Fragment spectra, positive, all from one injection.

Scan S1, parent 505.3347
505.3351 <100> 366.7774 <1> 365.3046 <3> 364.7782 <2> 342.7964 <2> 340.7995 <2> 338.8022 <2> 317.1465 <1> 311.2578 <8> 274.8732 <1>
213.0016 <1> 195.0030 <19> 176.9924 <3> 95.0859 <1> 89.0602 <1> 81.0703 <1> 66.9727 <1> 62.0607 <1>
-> The ion is C24H50NaO9+. Another ion of the same compound would help confirm this. RT = 32.0 min

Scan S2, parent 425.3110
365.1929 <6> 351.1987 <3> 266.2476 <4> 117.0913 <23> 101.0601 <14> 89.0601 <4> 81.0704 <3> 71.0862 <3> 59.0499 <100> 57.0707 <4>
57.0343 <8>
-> [M+H]+ of C21H44O8, probably PPG (7), CC(O)COC(C)COC(C)COC(C)COC(C)COC(C)COC(C)CO. (p = 0.70). RT = 32.0 min.
Possible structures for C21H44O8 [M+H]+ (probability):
PPG (7), CC(O)COC(C)COC(C)COC(C)COC(C)COC(C)COC(C)CO, p=0.70
none of these, p=0.30
Annotated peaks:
117.0913 C6H13O2+
101.0601 C5H9O2+
89.0601 C4H9O2+ (piece *COC(C)CO)
59.0499 C3H7O+
57.0343 C3H5O+

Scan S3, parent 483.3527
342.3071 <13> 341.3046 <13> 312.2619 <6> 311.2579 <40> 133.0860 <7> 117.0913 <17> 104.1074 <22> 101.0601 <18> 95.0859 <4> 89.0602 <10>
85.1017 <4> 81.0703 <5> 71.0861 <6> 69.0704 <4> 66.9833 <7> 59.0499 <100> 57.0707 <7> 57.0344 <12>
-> Likely PPG (8), CC(O)COC(C)COC(C)COC(C)COC(C)COC(C)COC(C)COC(C)CO or a close isomer (C24H50O9, [M+H]+). (p = 0.81). RT = 32.0 min.
Possible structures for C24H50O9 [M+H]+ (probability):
PPG (8), CC(O)COC(C)COC(C)COC(C)COC(C)COC(C)COC(C)COC(C)CO, p=0.21
CC(O)COC(C)COC(C)COC(C)COCC(C)OCC(C)OCC(C)OCC(C)O, p=0.13
none of these, p=0.66
Annotated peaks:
133.0860 C6H13O3+
117.0913 C6H13O2+
101.0601 C5H9O2+
95.0859 C7H11+
89.0602 C4H9O2+
85.1017 C6H13+
81.0703 C6H9+
71.0861 C5H11+
59.0499 C3H7O+
57.0707 C4H9+
57.0344 C3H5O+

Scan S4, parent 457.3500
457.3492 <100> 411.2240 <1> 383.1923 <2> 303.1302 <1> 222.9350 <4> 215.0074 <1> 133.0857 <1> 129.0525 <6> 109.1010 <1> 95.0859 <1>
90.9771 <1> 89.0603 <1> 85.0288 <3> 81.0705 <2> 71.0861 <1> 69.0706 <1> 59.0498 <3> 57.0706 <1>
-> Likely formula C24H50O6 ([M+Na]+, ion C24H50NaO6+). (p = 0.73). RT = 32.0 min.
Annotated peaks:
457.3492 C24H50NaO6+ precursor
129.0525 C4H10NaO3+
109.1010 C8H13+
95.0859 C7H11+
85.0288 C4H5O2+
81.0705 C6H9+
71.0861 C5H11+
69.0706 C5H9+
59.0498 C3H7O+
57.0706 C4H9+

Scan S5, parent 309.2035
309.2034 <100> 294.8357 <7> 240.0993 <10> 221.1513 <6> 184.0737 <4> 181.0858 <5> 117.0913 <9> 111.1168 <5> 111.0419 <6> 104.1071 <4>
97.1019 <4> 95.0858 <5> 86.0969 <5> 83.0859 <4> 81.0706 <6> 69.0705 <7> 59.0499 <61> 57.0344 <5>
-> Likely formula C16H30O4 ([M+Na]+, ion C16H30NaO4+). (p = 0.80). RT = 32.1 min.
Possible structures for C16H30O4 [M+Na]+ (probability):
3-butanoyloxydodecanoic acid, CCCCCCCCCC(CC(=O)O)OC(=O)CCC, p=0.16
CCCCCCCCCCC(OC(=O)CCC)C(=O)O (in silico), p=0.03
none of these, p=0.81
Annotated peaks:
309.2034 C16H30NaO4+ precursor
221.1513 C12H22NaO2+ loss of C4H8O2
117.0913 C6H13O2+
111.1168 C8H15+
111.0419 C4H8NaO2+
97.1019 C7H13+
95.0858 C7H11+
83.0859 C6H11+
81.0706 C6H9+
69.0705 C5H9+
59.0499 C3H7O+
57.0344 C3H5O+

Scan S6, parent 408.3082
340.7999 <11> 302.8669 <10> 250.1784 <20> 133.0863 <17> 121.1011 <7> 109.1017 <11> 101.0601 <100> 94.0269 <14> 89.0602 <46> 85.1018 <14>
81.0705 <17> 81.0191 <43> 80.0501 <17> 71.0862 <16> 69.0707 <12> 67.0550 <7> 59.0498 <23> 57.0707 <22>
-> Low-mass fragments fit 133.0863 C6H13O3+, 121.1011 C9H13+, 109.1017 C8H13+, 101.0601 C5H9O2+, 89.0602 C4H9O2+, 85.1018 C6H13+, 81.0705 C6H9+, 80.0501 C5H6N+, 71.0862 C5H11+, 67.0550 C5H7+, 59.0498 C3H7O+. Commonly read as 133.0863 (polyethylene glycol unit), 89.0602 (polyethylene glycol unit), though other structures fit. RT = 32.1 min

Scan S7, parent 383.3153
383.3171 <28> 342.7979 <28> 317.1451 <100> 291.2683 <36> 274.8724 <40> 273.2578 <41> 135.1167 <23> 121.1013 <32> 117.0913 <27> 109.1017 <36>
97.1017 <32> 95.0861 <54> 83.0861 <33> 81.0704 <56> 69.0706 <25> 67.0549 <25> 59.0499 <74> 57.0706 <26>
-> The ion is C23H43O4+. (p = 0.99). RT = 32.1 min.
Annotated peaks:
383.3171 C23H43O4+ precursor
291.2683 C20H35O+ loss of C3H8O3
273.2578 C20H33+
135.1167 C10H15+
121.1013 C9H13+
117.0913 C6H13O2+
109.1017 C8H13+
97.1017 C7H13+
95.0861 C7H11+
83.0861 C6H11+
81.0704 C6H9+
69.0706 C5H9+
67.0549 C5H7+
59.0499 C3H7O+
57.0706 C4H9+

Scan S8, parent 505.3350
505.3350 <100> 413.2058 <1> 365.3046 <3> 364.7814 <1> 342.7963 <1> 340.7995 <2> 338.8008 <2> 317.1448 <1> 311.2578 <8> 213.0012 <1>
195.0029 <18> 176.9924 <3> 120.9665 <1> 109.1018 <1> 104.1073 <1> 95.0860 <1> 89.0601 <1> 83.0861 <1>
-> The ion is C24H50NaO9+. Another ion of the same compound would help confirm this. RT = 32.1 min

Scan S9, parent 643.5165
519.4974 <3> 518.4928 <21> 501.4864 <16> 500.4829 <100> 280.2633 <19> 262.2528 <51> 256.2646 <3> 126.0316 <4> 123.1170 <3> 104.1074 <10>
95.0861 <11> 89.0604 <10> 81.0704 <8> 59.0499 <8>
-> [M+H]+ of C36H71N2O5P; a weak lead is CCCCCCCCCC=CCCC=CC(O)C(COP(=O)(O)CCN)NC(=O)CCCCCCCCCCCCCCC or something close to it. (p = 0.52). RT = 32.1 min.
Possible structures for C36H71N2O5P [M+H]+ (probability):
CCCCCCCCCC=CCCC=CC(O)C(COP(=O)(O)CCN)NC(=O)CCCCCCCCCCCCCCC, p=0.38
none of these, p=0.62
Annotated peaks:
518.4928 C34H64NO2+
500.4829 C34H62NO+
280.2633 C18H34NO+
262.2528 C18H32N+
104.1074 C5H14NO+
95.0861 C7H11+
81.0704 C6H9+
59.0499 C3H7O+

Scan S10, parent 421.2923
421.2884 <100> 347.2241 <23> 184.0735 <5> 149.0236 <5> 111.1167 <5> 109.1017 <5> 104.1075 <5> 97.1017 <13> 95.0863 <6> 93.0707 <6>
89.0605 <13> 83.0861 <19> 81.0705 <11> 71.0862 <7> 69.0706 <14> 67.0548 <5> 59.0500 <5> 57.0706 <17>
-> Low-mass fragments fit 111.1167 C8H15+, 109.1017 C8H13+, 104.1075 C5H14NO+, 97.1017 C7H13+, 95.0863 C7H11+, 93.0707 C7H9+, 89.0605 C4H9O2+, 83.0861 C6H11+, 81.0705 C6H9+, 71.0862 C5H11+, 69.0706 C5H9+, 67.0548 C5H7+, 57.0706 C4H9+. Commonly read as 104.1075 (choline), 89.0605 (polyethylene glycol unit), though other structures fit. RT = 32.1 min

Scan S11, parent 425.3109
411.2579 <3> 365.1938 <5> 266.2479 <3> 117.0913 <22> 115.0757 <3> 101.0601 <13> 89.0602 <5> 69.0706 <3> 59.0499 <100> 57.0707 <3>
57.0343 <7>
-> [M+H]+ of C21H44O8, probably PPG (7), CC(O)COC(C)COC(C)COC(C)COC(C)COC(C)COC(C)CO. (p = 0.71). RT = 32.1 min.
Possible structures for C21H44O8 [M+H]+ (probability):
PPG (7), CC(O)COC(C)COC(C)COC(C)COC(C)COC(C)COC(C)CO, p=0.71
none of these, p=0.29
Annotated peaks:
117.0913 C6H13O2+
101.0601 C5H9O2+
89.0602 C4H9O2+ (piece *COC(C)CO)
59.0499 C3H7O+
57.0343 C3H5O+

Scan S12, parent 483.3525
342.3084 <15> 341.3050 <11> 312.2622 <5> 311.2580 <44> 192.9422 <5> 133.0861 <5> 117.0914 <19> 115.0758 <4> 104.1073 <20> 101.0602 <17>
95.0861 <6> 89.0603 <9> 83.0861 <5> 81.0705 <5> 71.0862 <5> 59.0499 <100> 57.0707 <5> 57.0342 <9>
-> Likely PPG (8), CC(O)COC(C)COC(C)COC(C)COC(C)COC(C)COC(C)COC(C)CO or a close isomer (C24H50O9, [M+H]+). (p = 0.81). RT = 32.1 min.
Possible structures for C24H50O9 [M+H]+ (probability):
PPG (8), CC(O)COC(C)COC(C)COC(C)COC(C)COC(C)COC(C)COC(C)CO, p=0.21
CC(O)COC(C)COC(C)COC(C)COCC(C)OCC(C)OCC(C)OCC(C)O, p=0.13
none of these, p=0.66
Annotated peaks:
341.3050 C21H41O3+
133.0861 C6H13O3+
117.0914 C6H13O2+
115.0758 C6H11O2+
101.0602 C5H9O2+
95.0861 C7H11+
89.0603 C4H9O2+
83.0861 C6H11+
81.0705 C6H9+
71.0862 C5H11+
59.0499 C3H7O+
57.0707 C4H9+
57.0342 C3H5O+

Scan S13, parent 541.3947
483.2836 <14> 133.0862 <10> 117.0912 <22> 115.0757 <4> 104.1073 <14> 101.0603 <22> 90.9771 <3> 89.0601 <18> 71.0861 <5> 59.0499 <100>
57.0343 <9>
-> Likely PPG (9), CC(O)COC(C)COC(C)COC(C)COC(C)COC(C)COC(C)COC(C)COC(C)CO or a close isomer (C27H56O10, [M+H]+). (p = 0.76). RT = 32.1 min.
Possible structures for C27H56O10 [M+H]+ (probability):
PPG (9), CC(O)COC(C)COC(C)COC(C)COC(C)COC(C)COC(C)COC(C)COC(C)CO, p=0.49
none of these, p=0.51
Annotated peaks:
133.0862 C6H13O3+
117.0912 C6H13O2+
101.0603 C5H9O2+
89.0601 C4H9O2+
71.0861 C5H11+
59.0499 C3H7O+
57.0343 C3H5O+

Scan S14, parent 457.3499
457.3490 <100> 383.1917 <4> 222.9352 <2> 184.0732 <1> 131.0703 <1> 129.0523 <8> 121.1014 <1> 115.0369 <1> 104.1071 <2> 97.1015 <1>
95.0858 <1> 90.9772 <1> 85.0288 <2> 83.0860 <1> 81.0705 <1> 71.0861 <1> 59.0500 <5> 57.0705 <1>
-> Likely formula C24H50O6 ([M+Na]+, ion C24H50NaO6+). (p = 0.74). RT = 32.1 min.
Annotated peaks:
457.3490 C24H50NaO6+ precursor
131.0703 C6H11O3+
129.0523 C4H10NaO3+
121.1014 C9H13+
115.0369 C3H8NaO3+
97.1015 C7H13+
95.0858 C7H11+
85.0288 C4H5O2+
83.0860 C6H11+
81.0705 C6H9+
71.0861 C5H11+
59.0500 C3H7O+
57.0705 C4H9+

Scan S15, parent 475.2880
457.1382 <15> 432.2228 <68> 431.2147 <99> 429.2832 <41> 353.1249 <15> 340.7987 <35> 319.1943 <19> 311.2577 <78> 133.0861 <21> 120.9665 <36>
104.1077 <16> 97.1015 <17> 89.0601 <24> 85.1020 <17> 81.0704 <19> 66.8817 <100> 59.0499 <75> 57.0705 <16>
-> Precursor loses CH2O2 to 429.2832. Low-mass fragments fit 133.0861 C6H13O3+, 104.1077 C5H14NO+, 97.1015 C7H13+, 89.0601 C4H9O2+, 85.1020 C6H13+, 81.0704 C6H9+, 59.0499 C3H7O+, 57.0705 C4H9+. Commonly read as 133.0861 (polyethylene glycol unit), 104.1077 (choline), 89.0601 (polyethylene glycol unit), though other structures fit. RT = 32.2 min

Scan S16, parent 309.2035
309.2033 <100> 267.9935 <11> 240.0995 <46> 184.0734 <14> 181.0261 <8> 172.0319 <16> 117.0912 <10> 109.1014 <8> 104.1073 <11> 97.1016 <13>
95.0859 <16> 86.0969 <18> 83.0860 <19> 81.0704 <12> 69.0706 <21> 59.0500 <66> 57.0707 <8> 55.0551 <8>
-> Low-mass fragments fit 117.0912 C6H13O2+, 109.1014 C8H13+, 104.1073 C5H14NO+, 97.1016 C7H13+, 95.0859 C7H11+, 86.0969 C5H12N+, 83.0860 C6H11+, 81.0704 C6H9+, 69.0706 C5H9+. Commonly read as 104.1073 (choline), though other structures fit. RT = 32.2 min

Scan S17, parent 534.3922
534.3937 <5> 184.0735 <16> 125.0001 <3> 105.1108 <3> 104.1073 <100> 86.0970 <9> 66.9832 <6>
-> Ion formula probably C28H57NO6P+. Class: Glycerophospholipids. (p = 0.87). RT = 32.2 min.
Annotated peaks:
534.3937 C28H57NO6P+ precursor
184.0735 C5H15NO4P+
104.1073 C5H14NO+
86.0970 C5H12N+

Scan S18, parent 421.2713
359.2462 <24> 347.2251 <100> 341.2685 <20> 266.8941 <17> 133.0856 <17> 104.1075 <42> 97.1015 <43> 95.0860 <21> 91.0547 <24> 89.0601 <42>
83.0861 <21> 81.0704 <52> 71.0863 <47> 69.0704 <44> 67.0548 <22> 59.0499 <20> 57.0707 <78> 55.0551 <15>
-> Low-mass fragments fit 104.1075 C5H14NO+, 97.1015 C7H13+, 95.0860 C7H11+, 91.0547 C7H7+, 89.0601 C4H9O2+, 83.0861 C6H11+, 81.0704 C6H9+, 71.0863 C5H11+, 69.0704 C5H9+, 67.0548 C5H7+. Commonly read as 104.1075 (choline), 91.0547 (benzyl or tropylium), 89.0601 (polyethylene glycol unit), though other structures fit. RT = 32.2 min

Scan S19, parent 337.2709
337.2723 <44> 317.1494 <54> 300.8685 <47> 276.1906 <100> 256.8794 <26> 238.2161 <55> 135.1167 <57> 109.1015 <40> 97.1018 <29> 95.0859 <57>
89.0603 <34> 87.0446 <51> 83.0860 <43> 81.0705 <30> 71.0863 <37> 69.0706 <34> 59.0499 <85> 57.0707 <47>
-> Low-mass fragments fit 135.1167 C10H15+, 109.1015 C8H13+, 97.1018 C7H13+, 95.0859 C7H11+, 89.0603 C4H9O2+, 87.0446 C4H7O2+, 83.0860 C6H11+, 81.0705 C6H9+, 71.0863 C5H11+, 69.0706 C5H9+. Commonly read as 89.0603 (polyethylene glycol unit), though other structures fit. RT = 32.2 min

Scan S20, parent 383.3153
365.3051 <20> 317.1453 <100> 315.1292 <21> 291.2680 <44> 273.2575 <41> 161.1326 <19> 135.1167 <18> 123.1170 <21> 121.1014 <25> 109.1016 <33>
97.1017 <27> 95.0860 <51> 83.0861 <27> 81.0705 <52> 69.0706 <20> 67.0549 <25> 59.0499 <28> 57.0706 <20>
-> The ion is C23H43O4+. (p = 0.99). RT = 32.2 min.
Annotated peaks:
365.3051 C23H41O3+ loss of H2O
291.2680 C20H35O+ loss of C3H8O3
273.2575 C20H33+
161.1326 C12H17+
135.1167 C10H15+
123.1170 C9H15+
121.1014 C9H13+
109.1016 C8H13+
97.1017 C7H13+
95.0860 C7H11+
83.0861 C6H11+
81.0705 C6H9+
69.0706 C5H9+
67.0549 C5H7+
59.0499 C3H7O+
57.0706 C4H9+

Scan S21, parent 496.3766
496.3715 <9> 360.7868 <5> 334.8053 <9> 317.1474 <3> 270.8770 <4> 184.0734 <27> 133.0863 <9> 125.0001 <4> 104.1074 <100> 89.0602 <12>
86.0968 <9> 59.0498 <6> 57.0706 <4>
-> A weak lead: LPC O-17:0, C25H54NO6P, [M+H]+. (p = 0.61). RT = 32.2 min.
Annotated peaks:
184.0734 C5H15NO4P+
104.1074 C5H14NO+
86.0968 C5H12N+
59.0498 C3H7O+
57.0706 C4H9+

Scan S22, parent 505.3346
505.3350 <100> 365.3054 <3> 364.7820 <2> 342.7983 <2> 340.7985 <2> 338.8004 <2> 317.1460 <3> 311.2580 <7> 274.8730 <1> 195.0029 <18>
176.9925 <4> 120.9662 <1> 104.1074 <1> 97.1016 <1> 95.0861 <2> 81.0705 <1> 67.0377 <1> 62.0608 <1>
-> The ion is C24H50NaO9+. Another ion of the same compound would help confirm this. RT = 32.2 min

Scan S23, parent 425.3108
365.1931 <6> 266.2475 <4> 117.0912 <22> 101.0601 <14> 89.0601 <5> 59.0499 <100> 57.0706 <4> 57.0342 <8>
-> [M+H]+ of C21H44O8, probably PPG (7), CC(O)COC(C)COC(C)COC(C)COC(C)COC(C)COC(C)CO. Class: Organooxygen compounds. (p = 0.71). RT = 32.2 min.
Possible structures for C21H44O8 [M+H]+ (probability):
PPG (7), CC(O)COC(C)COC(C)COC(C)COC(C)COC(C)COC(C)CO, p=0.71
none of these, p=0.29
Annotated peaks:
117.0912 C6H13O2+
101.0601 C5H9O2+
89.0601 C4H9O2+ (piece *COC(C)CO)
59.0499 C3H7O+
57.0342 C3H5O+

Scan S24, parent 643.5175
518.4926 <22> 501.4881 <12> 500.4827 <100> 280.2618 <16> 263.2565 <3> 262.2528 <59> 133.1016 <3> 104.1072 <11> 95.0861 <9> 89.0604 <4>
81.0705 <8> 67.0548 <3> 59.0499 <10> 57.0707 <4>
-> [M+H]+ of C36H71N2O5P; a weak lead is CCCCCCCCCC=CCCC=CC(O)C(COP(=O)(O)CCN)NC(=O)CCCCCCCCCCCCCCC or something close to it. Class: Sphingolipids. (p = 0.52). RT = 32.2 min.
Possible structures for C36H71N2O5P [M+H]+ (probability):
CCCCCCCCCC=CCCC=CC(O)C(COP(=O)(O)CCN)NC(=O)CCCCCCCCCCCCCCC, p=0.38
none of these, p=0.62
Annotated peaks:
500.4827 C34H62NO+
262.2528 C18H32N+
104.1072 C5H14NO+
95.0861 C7H11+
81.0705 C6H9+
59.0499 C3H7O+

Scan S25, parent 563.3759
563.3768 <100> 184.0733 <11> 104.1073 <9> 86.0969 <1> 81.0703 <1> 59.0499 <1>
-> Low-mass fragments fit 104.1073 C5H14NO+, 86.0969 C5H12N+, 81.0703 C6H9+. Commonly read as 104.1073 (choline), though other structures fit. RT = 32.2 min

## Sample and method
Source: Bathymodiolus puteoserpentis
MS platform: Q Exactive
Preparation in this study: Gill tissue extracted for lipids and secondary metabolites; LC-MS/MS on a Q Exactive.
This injection: material: gill tissue
Title: Bathymodiolus comp
